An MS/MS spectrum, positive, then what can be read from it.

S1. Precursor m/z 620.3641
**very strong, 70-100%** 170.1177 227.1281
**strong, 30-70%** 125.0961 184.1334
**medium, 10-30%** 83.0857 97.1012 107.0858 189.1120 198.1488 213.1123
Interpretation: Ion formula probably C30H54NO12+. Estimated probability 0.80. tR 4.3 min.
Peaks:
  83.0857 C6H11+
  97.1012 C7H13+
  107.0858 C8H11+
  125.0961 C8H13O+
  170.1177 C9H16NO2+
  184.1334 C10H18NO2+
  189.1120 C9H17O4+
  198.1488 C11H20NO2+
  213.1123 C11H17O4+
  227.1281 C12H19O4+

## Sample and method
Organism or sample type: Homo sapiens
MS platform: Q Exactive
Material: human milk
Tags: Human milk, Breastmilk
